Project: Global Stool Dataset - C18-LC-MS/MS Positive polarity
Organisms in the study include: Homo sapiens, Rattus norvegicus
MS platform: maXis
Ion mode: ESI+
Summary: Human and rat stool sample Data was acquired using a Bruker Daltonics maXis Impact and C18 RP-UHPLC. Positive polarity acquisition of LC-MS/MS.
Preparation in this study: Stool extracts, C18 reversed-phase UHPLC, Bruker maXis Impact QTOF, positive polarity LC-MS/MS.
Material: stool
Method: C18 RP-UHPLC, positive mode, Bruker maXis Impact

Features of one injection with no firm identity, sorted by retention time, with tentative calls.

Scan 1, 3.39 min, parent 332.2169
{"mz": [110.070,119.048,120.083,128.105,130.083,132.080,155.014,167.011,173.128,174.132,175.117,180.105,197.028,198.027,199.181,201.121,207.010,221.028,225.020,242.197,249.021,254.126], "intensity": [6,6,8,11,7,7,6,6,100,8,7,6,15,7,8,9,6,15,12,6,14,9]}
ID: Ion C15H30N3O5+, likely [M+H]+ of C15H29N3O5; structure open. A better scan would help confirm this.
Peak formulas, by exact mass: m/z 199.181 C11H23N2O+ | m/z 173.128 C8H17N2O2+ | m/z 132.080 C9H10N+ | m/z 110.070 C5H8N3+

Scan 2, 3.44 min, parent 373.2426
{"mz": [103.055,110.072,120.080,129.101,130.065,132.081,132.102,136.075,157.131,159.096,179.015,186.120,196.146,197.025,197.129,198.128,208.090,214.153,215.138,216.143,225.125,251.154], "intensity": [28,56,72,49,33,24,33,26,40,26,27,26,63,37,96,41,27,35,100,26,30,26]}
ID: Ion C17H33N4O5+, likely [M+H]+ of C17H32N4O5; structure open. A better scan would help confirm this.
Peak formulas, by exact mass: m/z 225.125 C14H15N3+• | m/z 215.138 C10H19N2O3+ | m/z 198.128 C14H16N+ | m/z 197.129 C10H17N2O2+ | m/z 136.075 C8H10NO+ | m/z 132.102 C6H14NO2+ | m/z 132.081 C9H10N+ | m/z 130.065 C9H8N+ | m/z 129.101 C6H13N2O+ | m/z 120.080 C8H10N+ | m/z 110.072 C5H8N3+

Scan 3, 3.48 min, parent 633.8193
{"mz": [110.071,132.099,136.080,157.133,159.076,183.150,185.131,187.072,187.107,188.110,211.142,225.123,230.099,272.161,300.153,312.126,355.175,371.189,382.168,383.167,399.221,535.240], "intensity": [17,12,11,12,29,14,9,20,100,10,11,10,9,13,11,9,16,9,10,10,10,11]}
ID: Small ions: 159.076 C6H11N2O3+, 110.071 C5H8N3+.

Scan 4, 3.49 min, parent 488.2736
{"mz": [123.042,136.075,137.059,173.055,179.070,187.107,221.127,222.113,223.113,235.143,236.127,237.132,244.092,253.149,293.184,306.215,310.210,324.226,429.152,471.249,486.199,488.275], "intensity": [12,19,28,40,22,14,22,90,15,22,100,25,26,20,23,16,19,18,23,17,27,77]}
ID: Tentative composition C26H38N3O6+.
Peak formulas, by exact mass: m/z 488.275 C26H38N3O6+ precursor | m/z 471.249 C26H35N2O6+ (loss of NH3) | m/z 324.226 C17H30N3O3+ | m/z 310.210 C16H28N3O3+ | m/z 293.184 C16H25N2O3+ | m/z 244.092 C9H14N3O5+ | m/z 236.127 C13H18NO3+ | m/z 235.143 C13H19N2O2+ | m/z 222.113 C12H16NO3+ | m/z 221.127 C12H17N2O2+ | m/z 187.107 C8H15N2O3+ | m/z 179.070 C10H11O3+ | m/z 173.055 C6H9N2O4+ | m/z 137.059 C8H9O2+ | m/z 136.075 C8H10NO+ | m/z 123.042 C5H5N3O+•

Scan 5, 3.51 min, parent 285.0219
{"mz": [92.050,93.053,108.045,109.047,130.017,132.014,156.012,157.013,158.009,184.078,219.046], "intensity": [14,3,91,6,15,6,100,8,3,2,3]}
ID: [M+H]+ of C10H9ClN4O2S, probably Sulfachloropyridazine, Nc1ccc(S(=O)(=O)Nc2ccc(Cl)nn2)cc1.
Peak formulas, by exact mass: m/z 156.012 C6H6NO2S+ (*S(=O)(=O)c1ccc(N)cc1) | m/z 130.017 C4H5ClN3+ (*Nc1ccc(Cl)nn1) | m/z 108.045 C6H6NO+ | m/z 92.050 C6H6N+ (*c1ccc(N)cc1)
Chance of each structure for C10H9ClN4O2S [M+H]+: Sulfachloropyridazine, Nc1ccc(S(=O)(=O)Nc2ccc(Cl)nn2)cc1, p=90% | Sulfaclozine, Nc1ccc(S(=O)(=O)Nc2cncc(Cl)n2)cc1, p=4% | other, p=6%

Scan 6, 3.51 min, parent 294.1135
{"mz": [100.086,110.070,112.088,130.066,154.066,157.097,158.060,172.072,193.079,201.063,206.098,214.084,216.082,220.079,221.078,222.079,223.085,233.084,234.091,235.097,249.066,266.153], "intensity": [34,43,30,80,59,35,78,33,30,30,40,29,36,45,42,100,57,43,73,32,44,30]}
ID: Neutral losses: C2H4O2 to 234.091. Small ions: 157.097 C7H13N2O2+.

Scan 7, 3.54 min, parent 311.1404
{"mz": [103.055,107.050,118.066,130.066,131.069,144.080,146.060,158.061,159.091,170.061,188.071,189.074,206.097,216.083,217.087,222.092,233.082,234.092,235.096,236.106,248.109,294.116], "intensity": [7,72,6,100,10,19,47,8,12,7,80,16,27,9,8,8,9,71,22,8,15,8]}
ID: [M+H]+ of C18H18N2O3; a weak lead is O=C(O)C(Cc1c[nH]c2ccccc12)NCc1ccc(O)cc1 or something close to it.
Peak formulas, by exact mass: m/z 236.106 C16H14NO+ (loss of C2H5NO2) | m/z 188.071 C11H10NO2+ | m/z 159.091 C10H11N2+ | m/z 146.060 C9H8NO+ | m/z 144.080 C10H10N+ | m/z 130.066 C9H8N+ | m/z 107.050 C7H7O+ | m/z 103.055 C8H7+
Chance of each structure for C18H18N2O3 [M+H]+: O=C(O)C(Cc1c[nH]c2ccccc12)NCc1ccc(O)cc1, p=28% | O=C(O)C(Cc1c[nH]c2ccccc12)NCc1ccccc1O, p=4% | other, p=68%

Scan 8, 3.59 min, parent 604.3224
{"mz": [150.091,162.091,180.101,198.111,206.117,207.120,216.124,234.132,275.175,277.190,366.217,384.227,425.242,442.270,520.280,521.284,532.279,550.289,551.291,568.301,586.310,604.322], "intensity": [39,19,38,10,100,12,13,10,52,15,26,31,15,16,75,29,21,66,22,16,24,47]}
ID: Neutral losses: H2O to 586.310, 2 H2O to 568.301, 3 H2O to 550.289, C6H10O5 to 442.270. Small ions: 150.091 C9H12NO+. Tentative formulas, best first: C31H46N3O9+ (score 0.38, explains 92%).

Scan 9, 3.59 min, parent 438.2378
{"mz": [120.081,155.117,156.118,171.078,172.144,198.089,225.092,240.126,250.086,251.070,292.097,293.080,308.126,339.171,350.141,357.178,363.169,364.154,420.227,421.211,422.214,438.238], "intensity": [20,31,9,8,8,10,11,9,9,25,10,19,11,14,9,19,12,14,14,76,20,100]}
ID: [M+H]+ of C25H31N3O4, probably Lunarine, O=C1CCC23C=CC(=O)NCCCCNCCCNC(=O)C=Cc4ccc(c2c4)OC3C1. Likely class: Coumarans.
Peak formulas, by exact mass: m/z 438.238 C25H32N3O4+ precursor | m/z 421.211 C25H29N2O4+ (loss of NH3) | m/z 420.227 C25H30N3O3+ (loss of H2O) | m/z 364.154 C22H22NO4+ (loss of C3H10N2) | m/z 363.169 C22H23N2O3+ (loss of C3H9NO) | m/z 339.171 C23H21N3+• | m/z 308.126 C19H18NO3+ | m/z 293.080 C18H13O4+ | m/z 292.097 C18H14NO3+ | m/z 251.070 C16H11O3+ | m/z 250.086 C16H12NO2+ | m/z 198.089 C10H14O4+• | m/z 172.144 C8H18N3O+ | m/z 171.078 C10H9N3+• | m/z 155.117 C8H15N2O+ | m/z 120.081 C8H10N+
Chance of each structure for C25H31N3O4 [M+H]+: Lunarine, O=C1CCC23C=CC(=O)NCCCCNCCCNC(=O)C=Cc4ccc(c2c4)OC3C1, p=80% | O=C1CCC23C=CC(=O)NCCCNCCCCNC(=O)C=Cc4ccc(c2c4)OC3C1, p=11% | other, p=9%

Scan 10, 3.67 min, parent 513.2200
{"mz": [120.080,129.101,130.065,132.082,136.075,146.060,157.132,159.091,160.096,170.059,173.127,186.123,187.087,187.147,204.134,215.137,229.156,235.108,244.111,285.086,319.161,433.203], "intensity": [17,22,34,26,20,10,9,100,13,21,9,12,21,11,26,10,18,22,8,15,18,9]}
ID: Small ions: 159.091 C10H11N2+, 130.065 C9H8N+.

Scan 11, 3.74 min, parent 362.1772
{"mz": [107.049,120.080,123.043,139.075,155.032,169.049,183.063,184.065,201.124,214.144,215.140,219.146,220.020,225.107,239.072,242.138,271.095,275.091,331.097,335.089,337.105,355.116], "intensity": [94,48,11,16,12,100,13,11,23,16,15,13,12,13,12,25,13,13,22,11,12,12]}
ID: Small ions: 120.080 C8H10N+, 107.049 C7H7O+.

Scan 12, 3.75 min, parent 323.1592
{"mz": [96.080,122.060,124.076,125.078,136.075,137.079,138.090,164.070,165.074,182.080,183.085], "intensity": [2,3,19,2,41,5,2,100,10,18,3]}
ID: Tentative composition C16H23N2O5+.
Peak formulas, by exact mass: m/z 182.080 C9H12NO3+ | m/z 164.070 C9H10NO2+ | m/z 136.075 C8H10NO+ | m/z 124.076 C7H10NO+

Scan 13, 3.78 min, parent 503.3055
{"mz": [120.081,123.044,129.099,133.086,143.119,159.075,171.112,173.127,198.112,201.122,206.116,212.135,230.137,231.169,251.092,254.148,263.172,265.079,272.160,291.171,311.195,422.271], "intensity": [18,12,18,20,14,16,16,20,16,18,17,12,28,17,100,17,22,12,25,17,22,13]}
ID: Small ions: 171.112 C8H15N2O2+, 133.086 C6H13O3+, 123.044 C7H7O2+, 120.081 C8H10N+.

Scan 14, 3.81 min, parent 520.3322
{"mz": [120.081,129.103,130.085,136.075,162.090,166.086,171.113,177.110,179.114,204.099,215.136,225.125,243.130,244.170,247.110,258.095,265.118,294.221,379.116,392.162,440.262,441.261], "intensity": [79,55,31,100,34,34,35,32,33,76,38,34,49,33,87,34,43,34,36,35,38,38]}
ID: Tentative composition C22H50NO12+. A better scan would help confirm this.

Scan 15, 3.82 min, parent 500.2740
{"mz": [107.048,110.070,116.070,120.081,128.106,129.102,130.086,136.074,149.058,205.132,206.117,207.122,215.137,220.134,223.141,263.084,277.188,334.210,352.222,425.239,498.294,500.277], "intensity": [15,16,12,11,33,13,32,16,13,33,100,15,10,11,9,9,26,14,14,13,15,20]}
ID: Ion C27H38N3O6+, likely [M+H]+ of C27H37N3O6; structure open.
Peak formulas, by exact mass: m/z 500.277 C27H38N3O6+ precursor | m/z 352.222 C18H30N3O4+ | m/z 263.084 C21H11+ | m/z 215.137 C10H19N2O3+ | m/z 206.117 C12H16NO2+ | m/z 149.058 C7H7N3O+• | m/z 136.074 C8H10NO+ | m/z 130.086 C6H12NO2+ | m/z 129.102 C6H13N2O+ | m/z 128.106 C7H14NO+ | m/z 120.081 C8H10N+ | m/z 116.070 C5H10NO2+ | m/z 107.048 C7H7O+
Chance of each structure for C27H37N3O6 [M+H]+: O=C(CO)NCCCCN(CCCNC(=O)CCc1ccc(O)cc1)C(=O)CCc1ccc(O)cc1 (in silico), p=15% | other, p=85%

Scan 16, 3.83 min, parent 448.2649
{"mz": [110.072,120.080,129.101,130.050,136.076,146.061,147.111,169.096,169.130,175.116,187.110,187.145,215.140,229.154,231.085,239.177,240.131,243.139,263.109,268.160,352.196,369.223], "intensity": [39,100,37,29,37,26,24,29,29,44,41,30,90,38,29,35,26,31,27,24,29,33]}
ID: Small ions: 136.076 C8H10NO+, 130.050 C5H8NO3+, 120.080 C8H10N+.

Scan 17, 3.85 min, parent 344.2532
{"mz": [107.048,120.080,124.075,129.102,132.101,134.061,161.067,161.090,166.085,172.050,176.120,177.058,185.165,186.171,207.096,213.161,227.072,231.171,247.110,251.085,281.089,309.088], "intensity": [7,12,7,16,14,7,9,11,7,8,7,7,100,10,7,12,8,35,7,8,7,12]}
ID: Tentative composition C17H34N3O4+. A better scan would help confirm this.
Peak formulas, by exact mass: m/z 231.171 C14H21N3+• | m/z 185.165 C10H21N2O+ | m/z 166.085 C9H12NO2+ | m/z 132.101 C6H14NO2+ | m/z 129.102 C6H13N2O+ | m/z 124.075 C7H10NO+ | m/z 120.080 C8H10N+ | m/z 107.048 C7H7O+

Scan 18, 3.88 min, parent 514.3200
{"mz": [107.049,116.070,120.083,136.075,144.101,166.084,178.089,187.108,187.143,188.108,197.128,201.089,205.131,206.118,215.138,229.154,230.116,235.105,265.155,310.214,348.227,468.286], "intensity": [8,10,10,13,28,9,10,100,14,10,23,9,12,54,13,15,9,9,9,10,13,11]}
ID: Tentative composition C24H44N5O7+. A better scan would help confirm this.
Peak formulas, by exact mass: m/z 348.227 C19H30N3O3+ | m/z 265.155 C14H21N2O3+ | m/z 230.116 C14H16NO2+ | m/z 229.154 C11H21N2O3+ | m/z 215.138 C10H19N2O3+ | m/z 206.118 C12H16NO2+ | m/z 205.131 C10H15N5+• | m/z 197.128 C10H17N2O2+ | m/z 144.101 C7H14NO2+ | m/z 136.075 C8H10NO+ | m/z 116.070 C5H10NO2+ | m/z 107.049 C7H7O+

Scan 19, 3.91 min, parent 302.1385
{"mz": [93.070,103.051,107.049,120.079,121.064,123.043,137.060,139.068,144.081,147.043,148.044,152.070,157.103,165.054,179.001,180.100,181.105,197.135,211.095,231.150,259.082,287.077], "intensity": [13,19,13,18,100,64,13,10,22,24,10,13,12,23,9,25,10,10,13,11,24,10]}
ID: Ion C17H20NO4+, likely [M+H]+ of C17H19NO4; structure open.
Peak formulas, by exact mass: m/z 259.082 C14H13NO4+• | m/z 165.054 C9H9O3+ | m/z 152.070 C8H10NO2+ | m/z 147.043 C9H7O2+ | m/z 137.060 C8H9O2+ | m/z 123.043 C7H7O2+ | m/z 121.064 C8H9O+ | m/z 107.049 C7H7O+ | m/z 93.070 C7H9+
Chance of each structure for C17H19NO4 [M+H]+: Dihydro-N-Caffeoyltyramine, O=C(CCc1ccc(O)c(O)c1)NCCc1ccc(O)cc1, p=23% | O=C(C=CC1C=CC(O)=C(O)C1)NCCc1ccc(O)cc1, p=6% | CC(NC(=O)CCc1ccc(O)c(O)c1)c1ccc(O)cc1, p=4% | other, p=67%

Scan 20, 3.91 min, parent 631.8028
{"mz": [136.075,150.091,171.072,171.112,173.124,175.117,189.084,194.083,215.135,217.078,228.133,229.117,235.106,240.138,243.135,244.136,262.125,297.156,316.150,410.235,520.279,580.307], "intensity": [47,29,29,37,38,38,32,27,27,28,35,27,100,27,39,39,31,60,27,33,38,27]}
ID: Small ions: 171.112 C8H15N2O2+, 150.091 C9H12NO+, 136.075 C8H10NO+.

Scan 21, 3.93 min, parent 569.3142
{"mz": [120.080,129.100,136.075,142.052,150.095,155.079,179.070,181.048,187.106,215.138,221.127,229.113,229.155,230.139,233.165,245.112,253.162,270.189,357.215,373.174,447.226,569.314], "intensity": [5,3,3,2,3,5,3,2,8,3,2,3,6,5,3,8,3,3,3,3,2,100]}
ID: Small ions: 136.075 C8H10NO+.

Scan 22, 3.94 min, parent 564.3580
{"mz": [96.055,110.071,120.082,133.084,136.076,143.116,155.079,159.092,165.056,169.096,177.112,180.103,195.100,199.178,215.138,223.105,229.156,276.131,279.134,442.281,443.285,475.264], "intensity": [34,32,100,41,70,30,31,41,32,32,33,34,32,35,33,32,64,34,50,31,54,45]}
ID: The ion is C24H54NO13+. A better scan would help confirm this.
